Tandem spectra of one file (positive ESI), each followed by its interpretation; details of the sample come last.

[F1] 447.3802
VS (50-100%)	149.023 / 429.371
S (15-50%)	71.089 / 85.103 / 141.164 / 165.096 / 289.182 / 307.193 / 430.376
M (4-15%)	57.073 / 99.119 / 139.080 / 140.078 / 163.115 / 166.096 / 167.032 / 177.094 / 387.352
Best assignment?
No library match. No confident formula. Precursor loses H2O to 429.371. By mass alone: 141.164 C10H21+. RT 5.5 min.

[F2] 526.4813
VS (50-100%)	526.481 [C32H64NO4+ precursor]
M (4-15%)	100.113 [C6H14N+] / 467.403
W (0-4%)	55.061 / 85.029 [C4H5O2+] / 341.185 / 453.388 / 485.350
Which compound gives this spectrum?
Best ion formula, uncertain: C32H64NO4+. A better scan would help confirm this. RT 5.5 min.

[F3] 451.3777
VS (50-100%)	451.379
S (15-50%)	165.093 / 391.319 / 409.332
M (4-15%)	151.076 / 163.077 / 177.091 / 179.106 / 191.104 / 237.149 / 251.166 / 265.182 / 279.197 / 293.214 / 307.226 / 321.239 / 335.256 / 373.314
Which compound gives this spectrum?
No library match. No confident formula. Precursor loses C3H6 to 409.332. RT 5.5 min.

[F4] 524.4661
VS (50-100%)	524.464 [C32H62NO4+ precursor]
S (15-50%)	100.113 [C6H14N+]
M (4-15%)	83.087 / 184.075 / 506.355
W (0-4%)	184.066
What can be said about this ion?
Best ion formula, uncertain: C32H62NO4+. RT 5.5 min.
Possible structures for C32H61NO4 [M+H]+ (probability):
- CCCCCCCCCCCCCCOC(=O)C(CC(C)C)N(C)C(=O)OC1CC(C)CCC1C(C)C, p=0.26
- other, p=0.74

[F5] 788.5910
VS (50-100%)	730.536 [C40H77NO8P+ (C2H6N2 lost)]
S (15-50%)	788.589 [C42H83N3O8P+ precursor]
M (4-15%)	184.073 [C5H15NO4P+]
What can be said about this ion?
Best ion formula, uncertain: C42H83N3O8P+. RT 5.6 min.
Possible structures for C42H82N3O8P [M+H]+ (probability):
- CCCCCCCCCCCCCCCC(=O)OCC(COP(=O)([O-])OCC[N+](C)(C)C)OC(=O)CCCCCCCCCCCCC1(CCCC)N=N1, p=0.14
- CCCCCCCCCCCCCCCCCC(=O)OCC(COP(=O)([O-])OCC[N+](C)(C)C)OC(=O)CCCCCCCCCCC1(CCCC)N=N1, p=0.05
- CCCCCCCCCCCCCCCCCC(=O)OCC(COP(=O)([O-])OCC[N+](C)(C)C)OC(=O)CCCCC1(CCCCCCCCCC)N=N1, p=0.03
- other, p=0.78

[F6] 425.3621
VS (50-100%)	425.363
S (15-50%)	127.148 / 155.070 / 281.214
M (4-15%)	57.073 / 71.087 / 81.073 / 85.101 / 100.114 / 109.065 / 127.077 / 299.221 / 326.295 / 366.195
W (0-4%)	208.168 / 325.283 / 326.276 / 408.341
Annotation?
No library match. No confident formula. By mass alone: 127.148 C9H19+, 85.101 C6H13+. RT 5.6 min.

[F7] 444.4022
VS (50-100%)	185.118 [C10H17O3+] / 427.379 [C26H51O4+ (NH3 lost)]
S (15-50%)	139.115 / 315.180 / 315.259 / 399.245
M (4-15%)	100.111 / 203.135 / 283.221 / 297.235 / 345.204 / 427.301 / 427.316 / 427.412
W (0-4%)	233.184 / 427.282
Which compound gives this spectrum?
C26H54NO4+; most likely C26H50O4 as [M+NH4]+. No structure assigned. Likely class: Fatty Acyls. A better scan would help confirm this. RT 5.6 min.
Possible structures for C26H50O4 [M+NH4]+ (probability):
- Dioctyl sebacate, CCCCCCCCOC(=O)CCCCCCCCC(=O)OCCCCCCCC, p=0.29
- bis(6-methylheptyl) decanedioate, CC(C)CCCCCOC(=O)CCCCCCCCC(=O)OCCCCCC(C)C, p=0.06
- other, p=0.65

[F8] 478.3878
VS (50-100%)	88.113 [C5H14N+] / 478.387 [C29H52NO4+ precursor]
S (15-50%)	88.076 [C4H10NO+] / 445.385
M (4-15%)	395.218 / 419.359 / 461.360
W (0-4%)	461.377
What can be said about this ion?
Best ion formula, uncertain: C29H52NO4+. RT 5.6 min.

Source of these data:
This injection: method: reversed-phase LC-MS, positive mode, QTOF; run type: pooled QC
Project: Metabolomics Workbench ST000763 - GNPS - Untargeted metabolomics and lipidomics of scleroderma PAH discovery cohort
Tags: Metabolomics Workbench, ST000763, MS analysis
